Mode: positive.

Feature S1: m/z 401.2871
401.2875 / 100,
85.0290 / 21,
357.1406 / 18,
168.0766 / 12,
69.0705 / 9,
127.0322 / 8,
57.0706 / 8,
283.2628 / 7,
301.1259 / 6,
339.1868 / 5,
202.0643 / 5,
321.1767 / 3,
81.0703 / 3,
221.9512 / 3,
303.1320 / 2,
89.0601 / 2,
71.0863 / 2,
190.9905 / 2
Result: Ion formula probably C18H37N6O4+. This spectrum alone may not be enough to confirm it. Confidence 0.58. Retention time: 1222 s.
Assigned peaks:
401.2875 precursor
168.0766 C7H10N3O2+
85.0290 C4H5O2+
81.0703 C6H9+
71.0863 C5H11+
69.0705 C5H9+
57.0706 C4H9+

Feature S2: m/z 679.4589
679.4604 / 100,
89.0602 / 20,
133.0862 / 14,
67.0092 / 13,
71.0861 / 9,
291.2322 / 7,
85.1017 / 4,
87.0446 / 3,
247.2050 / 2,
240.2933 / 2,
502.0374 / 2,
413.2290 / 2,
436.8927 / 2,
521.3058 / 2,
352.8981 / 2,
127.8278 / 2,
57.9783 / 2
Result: Likely PPG (11), CC(O)COC(C)COC(C)COC(C)COC(C)COC(C)COC(C)COC(C)COC(C)COC(C)COC(C)CO (C33H68O12, [M+Na]+). Another ion of the same compound would help confirm this. Confidence 0.77. Retention time: 1222 s.
Assigned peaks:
679.4604 precursor
291.2322 C19H31O2+
133.0862 C6H13O3+
89.0602 C4H9O2+ (*COC(C)CO)
87.0446 C4H7O2+
85.1017 C6H13+
71.0861 C5H11+

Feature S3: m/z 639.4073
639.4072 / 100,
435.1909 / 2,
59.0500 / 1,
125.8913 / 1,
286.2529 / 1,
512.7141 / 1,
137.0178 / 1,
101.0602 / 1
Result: Ion formula C33H60NaO10+; adduct and structure open. Another ion of the same compound would help confirm this. Retention time: 1225 s.

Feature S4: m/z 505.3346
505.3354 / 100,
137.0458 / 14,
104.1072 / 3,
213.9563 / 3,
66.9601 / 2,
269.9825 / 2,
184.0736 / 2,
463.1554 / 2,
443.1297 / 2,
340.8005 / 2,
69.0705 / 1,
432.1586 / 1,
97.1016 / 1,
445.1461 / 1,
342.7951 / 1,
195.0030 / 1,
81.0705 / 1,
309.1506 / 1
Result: [M+Na]+ of C24H50O9; best candidate, uncertain: PPG (8), CC(O)COC(C)COC(C)COC(C)COC(C)COC(C)COC(C)COC(C)CO. Class: Organooxygen compounds. Another ion of the same compound would help confirm this. Confidence 0.66. Retention time: 1226 s.
Assigned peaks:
505.3354 precursor
184.0736 C9H12O4+•
137.0458 C4H9O5+
97.1016 C7H13+
81.0705 C6H9+
69.0705 C5H9+

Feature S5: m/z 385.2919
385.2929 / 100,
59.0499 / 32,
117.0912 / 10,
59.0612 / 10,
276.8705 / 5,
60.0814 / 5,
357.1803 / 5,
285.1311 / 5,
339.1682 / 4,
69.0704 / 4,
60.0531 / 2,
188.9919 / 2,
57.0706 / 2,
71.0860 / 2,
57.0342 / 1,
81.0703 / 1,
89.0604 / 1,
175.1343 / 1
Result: By mass alone: 117.0912 C6H13O2+, 71.0860 C5H11+, 69.0704 C5H9+, 60.0814 C3H10N+. No formula scored well. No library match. Retention time: 1226 s.

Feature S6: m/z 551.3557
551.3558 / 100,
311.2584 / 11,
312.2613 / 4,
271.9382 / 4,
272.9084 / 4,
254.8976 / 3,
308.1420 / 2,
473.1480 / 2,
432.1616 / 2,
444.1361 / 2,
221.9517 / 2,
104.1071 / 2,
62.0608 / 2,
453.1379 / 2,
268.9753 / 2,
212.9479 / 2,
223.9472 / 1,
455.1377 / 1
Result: Ion formula probably C29H52NaO8+. Another ion of the same compound would help confirm this. Retention time: 1229 s.

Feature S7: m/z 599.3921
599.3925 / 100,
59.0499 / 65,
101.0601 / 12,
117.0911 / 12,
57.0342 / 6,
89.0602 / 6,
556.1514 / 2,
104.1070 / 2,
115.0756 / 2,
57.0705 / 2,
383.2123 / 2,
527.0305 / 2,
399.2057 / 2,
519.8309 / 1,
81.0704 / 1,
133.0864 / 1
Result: By mass alone: 117.0911 C6H13O2+, 101.0601 C5H9O2+, 89.0602 C4H9O2+, 57.0342 C3H5O+. No formula scored well. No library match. Retention time: 1229 s.

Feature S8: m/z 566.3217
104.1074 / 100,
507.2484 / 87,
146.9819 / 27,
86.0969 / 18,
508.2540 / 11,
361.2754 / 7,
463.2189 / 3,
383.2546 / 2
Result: Likely the lipid LPC 20:4 (C28H50NO7P, [M+Na]+). Confidence 0.88. Retention time: 1231 s.
Assigned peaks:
507.2484 C25H41NaO7P+ (C3H9N lost)
361.2754 C23H37O3+
146.9819 C2H5NaO4P+
104.1074 C5H14NO+
86.0969 C5H12N+

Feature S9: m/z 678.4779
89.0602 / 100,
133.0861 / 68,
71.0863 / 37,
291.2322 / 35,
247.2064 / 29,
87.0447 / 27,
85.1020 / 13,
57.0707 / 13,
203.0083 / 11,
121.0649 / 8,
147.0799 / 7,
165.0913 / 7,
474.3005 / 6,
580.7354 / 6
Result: [M+NH4]+ of C35H64O11; a weak lead is CC(C)CCCCCCc1ccc(OCCOCCOCCOCCOCCOCCOCCOCCOCCOCCO)cc1 or something close to it. Class: Phenol ethers. Confidence 0.52. Retention time: 1233 s.
Chance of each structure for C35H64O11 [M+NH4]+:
CCCCCCCCCc1ccc(OCCOCCOCCOCCOCCOCCOCCOCCOCCOCCO)cc1 (29%)
CCCCCCC(C)(C)c1ccc(OCCOCCOCCOCCOCCOCCOCCOCCOCCOCCO)cc1 (14%)
CC(C)C(C)CC(C)(C)c1ccc(OCCOCCOCCOCCOCCOCCOCCOCCOCCOCCO)cc1 (6%)
CC(C)CCCCCCc1ccc(OCCOCCOCCOCCOCCOCCOCCOCCOCCOCCO)cc1 (3%)
not listed (48%)
Assigned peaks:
291.2322 C19H31O2+
247.2064 C17H27O+
165.0913 C10H13O2+
147.0799 C10H11O+
133.0861 C6H13O3+
121.0649 C8H9O+
89.0602 C4H9O2+
87.0447 C4H7O2+
85.1020 C6H13+
71.0863 C5H11+
57.0707 C4H9+

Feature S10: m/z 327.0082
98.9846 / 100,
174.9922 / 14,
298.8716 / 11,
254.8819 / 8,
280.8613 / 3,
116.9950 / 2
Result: Ion formula probably C9H19Cl3O4P+. Retention time: 1234 s.

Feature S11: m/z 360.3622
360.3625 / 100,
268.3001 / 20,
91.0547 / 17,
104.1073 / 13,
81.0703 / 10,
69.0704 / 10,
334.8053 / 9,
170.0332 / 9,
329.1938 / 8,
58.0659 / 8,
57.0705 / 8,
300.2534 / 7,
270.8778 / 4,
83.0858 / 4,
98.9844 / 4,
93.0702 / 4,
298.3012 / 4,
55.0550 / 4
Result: [M]+ of C25H46N; a weak lead is Cetalkonium, CCCCCCCCCCCCCCCC[N+](C)(C)Cc1ccccc1 or something close to it. Confidence 0.56. Retention time: 1235 s.
Chance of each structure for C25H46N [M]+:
Cetalkonium, CCCCCCCCCCCCCCCC[N+](C)(C)Cc1ccccc1 (33%)
not listed (67%)
Assigned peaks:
360.3625 precursor
268.3001 C18H38N+ (C7H8 lost)
93.0702 C7H9+
91.0547 C7H7+
83.0858 C6H11+
81.0703 C6H9+
69.0704 C5H9+
58.0659 C3H8N+
57.0705 C4H9+
55.0550 C4H7+

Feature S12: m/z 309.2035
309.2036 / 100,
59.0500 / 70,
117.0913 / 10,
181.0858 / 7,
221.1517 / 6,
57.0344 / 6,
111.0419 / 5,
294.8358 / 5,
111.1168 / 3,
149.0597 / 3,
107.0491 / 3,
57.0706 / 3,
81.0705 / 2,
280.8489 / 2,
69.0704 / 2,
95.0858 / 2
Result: [M+Na]+ of C16H30O4; best candidate, uncertain: 2,2,4-Trimethyl-1,3-pentadienol diisobutyrate, CC(C)C(=O)OCC(C)(C)C(OC(=O)C(C)C)C(C)C. Confidence 0.52. Retention time: 1236 s.
Chance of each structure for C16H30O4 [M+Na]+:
2,2,4-Trimethyl-1,3-pentadienol diisobutyrate, CC(C)C(=O)OCC(C)(C)C(OC(=O)C(C)C)C(C)C (52%)
not listed (48%)
Assigned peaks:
309.2036 precursor
221.1517 C12H22NaO2+ (C4H8O2 lost)
117.0913 C6H13O2+
111.1168 C8H15+
111.0419 C4H8NaO2+
107.0491 C7H7O+
59.0500 C3H7O+
57.0706 C4H9+
57.0344 C3H5O+

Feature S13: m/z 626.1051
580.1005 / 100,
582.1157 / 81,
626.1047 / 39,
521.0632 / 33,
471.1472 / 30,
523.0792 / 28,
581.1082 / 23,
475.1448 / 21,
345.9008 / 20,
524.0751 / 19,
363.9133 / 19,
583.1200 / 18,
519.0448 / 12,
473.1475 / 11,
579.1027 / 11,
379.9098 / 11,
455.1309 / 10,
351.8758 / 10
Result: Losses from the precursor: CH2O2 to 580.1005. No formula scored well. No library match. Retention time: 1236 s.

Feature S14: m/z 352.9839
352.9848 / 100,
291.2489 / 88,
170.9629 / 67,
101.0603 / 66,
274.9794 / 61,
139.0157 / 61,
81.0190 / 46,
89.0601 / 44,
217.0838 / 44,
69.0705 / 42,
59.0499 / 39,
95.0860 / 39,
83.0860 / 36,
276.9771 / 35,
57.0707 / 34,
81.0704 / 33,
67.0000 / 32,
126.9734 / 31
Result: By mass alone: 101.0603 C5H9O2+, 95.0860 C7H11+, 89.0601 C4H9O2+, 83.0860 C6H11+, 81.0704 C6H9+, 69.0705 C5H9+, 59.0499 C3H7O+. Often a marker: 89.0601 (polyethylene glycol unit); isomers are possible. No formula scored well. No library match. Retention time: 1237 s.

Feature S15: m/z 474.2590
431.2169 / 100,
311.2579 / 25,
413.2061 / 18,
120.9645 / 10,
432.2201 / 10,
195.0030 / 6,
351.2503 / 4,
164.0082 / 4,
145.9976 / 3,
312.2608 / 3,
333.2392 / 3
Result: A weak lead: LPE 16:1, C21H42NO7P, [M+Na]+. Confidence 0.52. Retention time: 1242 s.
Assigned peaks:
431.2169 C19H37NaO7P+ (C2H5N lost)
195.0030 C3H9NaO6P+

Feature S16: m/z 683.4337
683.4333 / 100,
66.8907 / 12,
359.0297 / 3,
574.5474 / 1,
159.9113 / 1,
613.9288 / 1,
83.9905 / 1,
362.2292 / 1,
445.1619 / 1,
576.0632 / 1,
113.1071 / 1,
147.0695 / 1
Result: Ion formula C35H64NaO11+; adduct and structure open. Another ion of the same compound would help confirm this. Retention time: 1244 s.

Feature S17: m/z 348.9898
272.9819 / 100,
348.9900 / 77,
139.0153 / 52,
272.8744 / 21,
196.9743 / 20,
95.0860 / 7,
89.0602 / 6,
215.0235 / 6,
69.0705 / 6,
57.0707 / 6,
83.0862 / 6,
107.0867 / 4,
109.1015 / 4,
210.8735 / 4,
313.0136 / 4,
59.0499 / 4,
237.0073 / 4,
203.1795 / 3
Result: Likely Tris(1-chloro-2-propyl)phosphate, CC(CCl)OP(=O)(OC(C)CCl)OC(C)CCl or a close isomer (C9H18Cl3O4P, [M+Na]+). Class: Organic phosphoric acids and derivatives. Confidence 0.80. Retention time: 1244 s.
Chance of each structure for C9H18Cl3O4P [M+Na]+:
Tris(1-chloro-2-propyl)phosphate, CC(CCl)OP(=O)(OC(C)CCl)OC(C)CCl (47%)
Tris(3-chloropropyl) phosphate, O=P(OCCCCl)(OCCCCl)OCCCCl (9%)
Tris(2-chloropropyl) phosphate, CC(Cl)COP(=O)(OCC(C)Cl)OCC(C)Cl (6%)
bis(1-chloropropan-2-yl) 2-chloropropyl phosphate, CC(Cl)COP(=O)(OC(C)CCl)OC(C)CCl (5%)
not listed (33%)
Assigned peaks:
348.9900 precursor
272.9819 C6H13Cl2NaO4P+ (C3H5Cl lost)
109.1015 C8H13+
107.0867 C8H11+
95.0860 C7H11+
83.0862 C6H11+
69.0705 C5H9+
57.0707 C4H9+

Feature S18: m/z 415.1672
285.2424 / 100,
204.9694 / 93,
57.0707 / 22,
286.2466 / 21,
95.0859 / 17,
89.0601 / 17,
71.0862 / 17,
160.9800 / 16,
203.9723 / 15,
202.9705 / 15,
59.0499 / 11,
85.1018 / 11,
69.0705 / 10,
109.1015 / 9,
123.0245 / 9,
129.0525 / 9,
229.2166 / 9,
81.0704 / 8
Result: By mass alone: 109.1015 C8H13+, 95.0859 C7H11+, 89.0601 C4H9O2+, 85.1018 C6H13+, 81.0704 C6H9+, 71.0862 C5H11+, 69.0705 C5H9+. Often a marker: 89.0601 (polyethylene glycol unit); isomers are possible. No formula scored well. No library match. Retention time: 1246 s.

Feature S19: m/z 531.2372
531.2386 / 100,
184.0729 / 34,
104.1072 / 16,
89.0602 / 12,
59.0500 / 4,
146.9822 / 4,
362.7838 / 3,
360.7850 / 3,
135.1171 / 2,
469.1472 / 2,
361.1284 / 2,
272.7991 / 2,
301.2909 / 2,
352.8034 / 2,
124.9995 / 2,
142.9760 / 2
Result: By mass alone: 135.1171 C10H15+, 104.1072 C5H14NO+, 89.0602 C4H9O2+. Often a marker: 104.1072 (choline), 89.0602 (polyethylene glycol unit); isomers are possible. No formula scored well. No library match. Retention time: 1246 s.

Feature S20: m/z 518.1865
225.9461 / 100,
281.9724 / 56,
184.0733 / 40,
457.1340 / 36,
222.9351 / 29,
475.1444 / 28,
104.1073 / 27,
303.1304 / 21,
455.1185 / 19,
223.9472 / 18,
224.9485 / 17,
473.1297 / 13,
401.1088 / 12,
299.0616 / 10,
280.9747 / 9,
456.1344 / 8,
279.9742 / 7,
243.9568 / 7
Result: Losses from the precursor: C2H7N to 473.1297. By mass alone: 104.1073 C5H14NO+. Often a marker: 104.1073 (choline); isomers are possible. No formula scored well. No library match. Retention time: 1246 s.

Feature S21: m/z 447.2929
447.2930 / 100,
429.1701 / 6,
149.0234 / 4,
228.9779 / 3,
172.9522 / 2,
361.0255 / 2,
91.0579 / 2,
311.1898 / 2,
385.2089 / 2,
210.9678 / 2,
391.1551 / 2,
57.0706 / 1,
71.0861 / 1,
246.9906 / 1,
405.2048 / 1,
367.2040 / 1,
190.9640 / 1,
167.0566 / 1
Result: Ion formula probably C21H44NaO8+. Another ion of the same compound would help confirm this. Retention time: 1247 s.

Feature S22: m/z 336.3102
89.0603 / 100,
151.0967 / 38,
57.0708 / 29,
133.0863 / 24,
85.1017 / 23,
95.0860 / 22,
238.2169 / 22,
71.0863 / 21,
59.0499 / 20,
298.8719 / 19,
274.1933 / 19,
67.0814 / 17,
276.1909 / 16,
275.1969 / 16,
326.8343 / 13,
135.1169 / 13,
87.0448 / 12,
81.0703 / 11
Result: Ion formula probably C18H42NO4+. Confidence 0.81. Retention time: 1248 s.
Assigned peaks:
238.2169 C15H28NO+ (C3H14O3 lost)
151.0967 C6H15O4+
135.1169 C10H15+
95.0860 C7H11+
87.0448 C4H7O2+
85.1017 C6H13+
81.0703 C6H9+
71.0863 C5H11+
59.0499 C3H7O+
57.0708 C4H9+

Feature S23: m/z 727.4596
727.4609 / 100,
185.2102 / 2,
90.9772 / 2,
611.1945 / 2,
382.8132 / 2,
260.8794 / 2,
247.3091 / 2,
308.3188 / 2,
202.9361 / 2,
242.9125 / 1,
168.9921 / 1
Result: Ion formula probably C37H68NaO12+. Another ion of the same compound would help confirm this. Retention time: 1248 s.

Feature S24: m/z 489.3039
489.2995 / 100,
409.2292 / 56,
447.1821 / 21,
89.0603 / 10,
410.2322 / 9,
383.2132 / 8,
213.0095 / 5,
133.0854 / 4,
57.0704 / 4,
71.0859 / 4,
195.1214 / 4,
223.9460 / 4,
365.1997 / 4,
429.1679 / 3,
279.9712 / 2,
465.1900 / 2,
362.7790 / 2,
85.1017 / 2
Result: By mass alone: 89.0603 C4H9O2+, 71.0859 C5H11+, 57.0704 C4H9+. Often a marker: 89.0603 (polyethylene glycol unit); isomers are possible. No formula scored well. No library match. Retention time: 1249 s.

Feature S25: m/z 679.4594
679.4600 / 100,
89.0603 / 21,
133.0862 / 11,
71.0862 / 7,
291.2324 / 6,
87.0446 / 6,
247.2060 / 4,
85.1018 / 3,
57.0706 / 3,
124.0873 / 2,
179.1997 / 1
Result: Likely PPG (11), CC(O)COC(C)COC(C)COC(C)COC(C)COC(C)COC(C)COC(C)COC(C)COC(C)COC(C)CO (C33H68O12, [M+Na]+). Another ion of the same compound would help confirm this. Confidence 0.75. Retention time: 1251 s.
Assigned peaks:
679.4600 precursor
291.2324 C19H31O2+
247.2060 C17H27O+
133.0862 C6H13O3+
89.0603 C4H9O2+ (*COC(C)CO)
87.0446 C4H7O2+
85.1018 C6H13+
71.0862 C5H11+
57.0706 C4H9+

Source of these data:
Source: Bathymodiolus puteoserpentis
Mass spectrometer: Q Exactive
Preparation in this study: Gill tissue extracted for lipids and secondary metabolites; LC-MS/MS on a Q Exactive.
Material: gill tissue
Study: Bathymodiolus comp
MassIVE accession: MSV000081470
